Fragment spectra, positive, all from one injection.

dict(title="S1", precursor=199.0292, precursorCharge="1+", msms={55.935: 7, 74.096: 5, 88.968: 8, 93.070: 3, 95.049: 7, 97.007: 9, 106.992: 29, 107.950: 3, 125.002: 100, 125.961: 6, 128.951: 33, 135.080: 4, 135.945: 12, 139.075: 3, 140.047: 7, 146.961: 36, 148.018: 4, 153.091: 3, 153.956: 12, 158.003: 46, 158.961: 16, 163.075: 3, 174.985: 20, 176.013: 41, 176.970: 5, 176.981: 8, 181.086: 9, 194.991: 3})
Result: Unknown. RT = 118 s

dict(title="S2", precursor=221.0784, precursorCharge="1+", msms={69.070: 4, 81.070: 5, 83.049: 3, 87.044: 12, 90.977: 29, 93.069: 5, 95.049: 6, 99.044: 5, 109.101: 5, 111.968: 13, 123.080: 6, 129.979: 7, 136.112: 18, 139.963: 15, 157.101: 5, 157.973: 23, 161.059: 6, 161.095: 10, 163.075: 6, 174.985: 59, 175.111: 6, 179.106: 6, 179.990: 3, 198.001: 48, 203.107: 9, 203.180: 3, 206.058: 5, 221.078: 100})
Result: C10H14NaO4+; most likely C10H14O4 as [M+Na]+. No structure assigned. Some main peaks are unassigned, so the spectrum may be mixed. RT = 121 s

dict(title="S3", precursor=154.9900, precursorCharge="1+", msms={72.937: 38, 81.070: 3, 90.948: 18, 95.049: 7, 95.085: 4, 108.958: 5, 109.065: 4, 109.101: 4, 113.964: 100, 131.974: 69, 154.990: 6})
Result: Reads as inorganic or metal-containing ion. Estimated probability 0.80. RT = 122 s

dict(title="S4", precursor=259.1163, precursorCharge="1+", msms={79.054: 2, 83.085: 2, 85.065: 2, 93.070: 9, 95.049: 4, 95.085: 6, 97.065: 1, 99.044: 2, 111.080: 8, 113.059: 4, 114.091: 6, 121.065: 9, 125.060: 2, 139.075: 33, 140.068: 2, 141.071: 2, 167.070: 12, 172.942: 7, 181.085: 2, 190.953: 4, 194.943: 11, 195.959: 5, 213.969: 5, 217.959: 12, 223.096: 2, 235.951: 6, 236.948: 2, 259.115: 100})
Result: Losses from the precursor: C6H10O4 to 113.059. Low-mass fragments fit 139.075 C8H11O2+, 121.065 C8H9O+, 114.091 C6H12NO+, 113.059 C6H9O2+, 111.080 C7H11O+, 99.044 C5H7O2+, 95.085 C7H11+, 95.049 C6H7O+, 93.070 C7H9+, 85.065 C5H9O+, 83.085 C6H11+, 79.054 C6H7+. RT = 122 s

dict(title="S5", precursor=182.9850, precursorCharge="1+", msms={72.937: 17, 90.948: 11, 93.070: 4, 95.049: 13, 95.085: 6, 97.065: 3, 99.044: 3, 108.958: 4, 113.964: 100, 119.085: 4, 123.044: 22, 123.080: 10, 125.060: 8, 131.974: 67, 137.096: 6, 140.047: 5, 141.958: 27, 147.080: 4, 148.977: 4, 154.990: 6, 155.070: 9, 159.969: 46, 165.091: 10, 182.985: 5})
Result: Likely iron adduct ion: FeC5H7N2O2+. A better scan would help confirm this. Estimated probability 0.86. RT = 122 s

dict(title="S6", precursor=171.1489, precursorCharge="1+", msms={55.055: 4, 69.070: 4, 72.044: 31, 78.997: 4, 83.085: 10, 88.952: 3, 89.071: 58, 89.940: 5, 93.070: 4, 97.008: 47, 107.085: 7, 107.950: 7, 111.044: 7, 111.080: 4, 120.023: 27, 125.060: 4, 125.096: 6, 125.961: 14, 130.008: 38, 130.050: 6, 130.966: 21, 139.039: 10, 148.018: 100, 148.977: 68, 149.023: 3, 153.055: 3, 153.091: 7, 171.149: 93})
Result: Tentative composition C9H19N2O+. A better scan would help confirm this. Some main peaks are unassigned, so the spectrum may be mixed. RT = 123 s

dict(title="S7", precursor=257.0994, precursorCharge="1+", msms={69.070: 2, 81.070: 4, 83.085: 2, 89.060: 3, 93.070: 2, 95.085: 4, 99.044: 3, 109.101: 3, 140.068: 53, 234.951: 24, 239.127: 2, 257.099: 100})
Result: Composition C10H18NaO6+; not identified further. Another ion of the same compound would help confirm this. RT = 123 s

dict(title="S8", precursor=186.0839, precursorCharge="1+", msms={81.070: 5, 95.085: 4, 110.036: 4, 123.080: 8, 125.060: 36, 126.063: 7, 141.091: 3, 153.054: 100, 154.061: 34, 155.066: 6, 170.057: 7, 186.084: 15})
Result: [M+H]+ of C9H12O4; probably 3,4,5-Trimethoxyphenol, COc1cc(O)cc(OC)c1OC or a near isomer. Likely class: Phenols. What was isolated is the M+1 isotope of that ion. Estimated probability 0.73. RT = 123 s

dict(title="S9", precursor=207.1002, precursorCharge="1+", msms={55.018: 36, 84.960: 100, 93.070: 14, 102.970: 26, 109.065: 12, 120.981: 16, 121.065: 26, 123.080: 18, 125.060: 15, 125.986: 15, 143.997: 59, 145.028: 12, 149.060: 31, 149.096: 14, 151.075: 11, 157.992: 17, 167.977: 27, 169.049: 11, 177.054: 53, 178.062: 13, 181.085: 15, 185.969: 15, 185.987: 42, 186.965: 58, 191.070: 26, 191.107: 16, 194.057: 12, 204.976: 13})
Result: C12H15O3+; most likely C12H14O3 as [M+H]+. No structure assigned. Some main peaks are unassigned, so the spectrum may be mixed. RT = 123 s

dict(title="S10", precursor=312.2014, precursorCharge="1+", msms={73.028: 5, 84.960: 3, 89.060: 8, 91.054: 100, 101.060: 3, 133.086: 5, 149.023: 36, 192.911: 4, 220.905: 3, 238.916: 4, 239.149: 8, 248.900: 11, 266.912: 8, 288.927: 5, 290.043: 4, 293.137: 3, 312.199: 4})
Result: C13H30NO7+; most likely C13H26O7 as [M+NH4]+. No structure assigned. A better scan would help confirm this. Estimated probability 0.72. RT = 124 s.
Annotated peaks: m/z 73.028 C3H5O2+; m/z 89.060 C4H9O2+; m/z 91.054 C7H7+; m/z 133.086 C6H13O3+ (loss of C7H17NO4); m/z 239.149 C10H23O6+ (loss of C3H7NO); m/z 312.199 precursor

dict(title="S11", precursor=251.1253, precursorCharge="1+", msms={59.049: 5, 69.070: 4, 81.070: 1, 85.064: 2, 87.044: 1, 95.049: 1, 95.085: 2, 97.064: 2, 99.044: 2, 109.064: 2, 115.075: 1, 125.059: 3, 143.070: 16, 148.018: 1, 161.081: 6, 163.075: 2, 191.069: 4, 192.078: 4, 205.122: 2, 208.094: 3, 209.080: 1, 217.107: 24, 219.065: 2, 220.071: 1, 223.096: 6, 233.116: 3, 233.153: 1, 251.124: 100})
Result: Tentative composition C12H20NaO4+. A better scan would help confirm this. RT = 125 s

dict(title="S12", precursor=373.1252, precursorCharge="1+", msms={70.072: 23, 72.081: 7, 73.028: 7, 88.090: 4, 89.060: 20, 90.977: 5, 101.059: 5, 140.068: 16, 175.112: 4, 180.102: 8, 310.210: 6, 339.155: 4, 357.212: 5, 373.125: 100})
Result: Low-mass fragments fit 101.059 C5H9O2+, 89.060 C4H9O2+, 73.028 C3H5O2+, 72.081 C4H10N+. RT = 125 s

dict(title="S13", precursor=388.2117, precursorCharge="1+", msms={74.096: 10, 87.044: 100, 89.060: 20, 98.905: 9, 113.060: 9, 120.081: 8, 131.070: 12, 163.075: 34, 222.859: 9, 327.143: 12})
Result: Tentative composition C22H30NO5+. A better scan would help confirm this. Estimated probability 0.78. RT = 125 s.
Annotated peaks: m/z 74.096 C4H12N+; m/z 87.044 C4H7O2+; m/z 113.060 C6H9O2+; m/z 120.081 C8H10N+; m/z 131.070 C6H11O3+; m/z 163.075 C10H11O2+

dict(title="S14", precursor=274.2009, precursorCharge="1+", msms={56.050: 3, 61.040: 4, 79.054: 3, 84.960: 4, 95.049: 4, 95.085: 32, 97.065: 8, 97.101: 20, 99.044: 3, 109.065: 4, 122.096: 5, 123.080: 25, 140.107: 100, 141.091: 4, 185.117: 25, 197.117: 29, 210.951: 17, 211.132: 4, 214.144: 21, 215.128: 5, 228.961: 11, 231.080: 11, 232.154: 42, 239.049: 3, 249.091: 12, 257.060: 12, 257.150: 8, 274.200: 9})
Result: Composition C14H28NO4+; not identified further. A better scan would help confirm this. Estimated probability 0.91. RT = 127 s.
Annotated peaks: m/z 95.085 C7H11+ (loss of C7H17NO4); m/z 97.065 C6H9O+ (loss of C8H19NO3); m/z 97.101 C7H13+ (loss of C7H15NO4); m/z 123.080 C8H11O+ (loss of C6H17NO3); m/z 141.091 C8H13O2+ (loss of C6H15NO2); m/z 185.117 C10H17O3+ (loss of C4H11NO); m/z 197.117 C11H17O3+ (loss of C3H11NO); m/z 211.132 C12H19O3+ (loss of C2H9NO); m/z 214.144 C11H20NO3+ (loss of C3H8O); m/z 215.128 C11H19O4+ (loss of C3H9N); m/z 232.154 C11H22NO4+ (loss of C3H6); m/z 274.200 precursor

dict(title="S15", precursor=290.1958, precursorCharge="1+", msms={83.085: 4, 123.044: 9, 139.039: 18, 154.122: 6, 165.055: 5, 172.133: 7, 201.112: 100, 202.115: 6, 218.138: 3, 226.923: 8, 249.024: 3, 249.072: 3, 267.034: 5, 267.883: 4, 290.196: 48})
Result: Tentative composition C14H28NO5+. Estimated probability 0.73. RT = 127 s.
Annotated peaks: m/z 123.044 C7H7O2+ (loss of C7H21NO3); m/z 139.039 C7H7O3+ (loss of C7H21NO2); m/z 154.122 C9H16NO+ (loss of C5H12O4); m/z 172.133 C9H18NO2+ (loss of C5H10O3); m/z 201.112 C10H17O4+ (loss of C4H11NO); m/z 290.196 precursor

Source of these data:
Mass spectrometer: Q Exactive
Preparation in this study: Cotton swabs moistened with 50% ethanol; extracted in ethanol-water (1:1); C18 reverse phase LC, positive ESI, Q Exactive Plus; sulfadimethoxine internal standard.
Method: C18 positive ESI Q Exactive Plus
Run type: pooled QC
Title: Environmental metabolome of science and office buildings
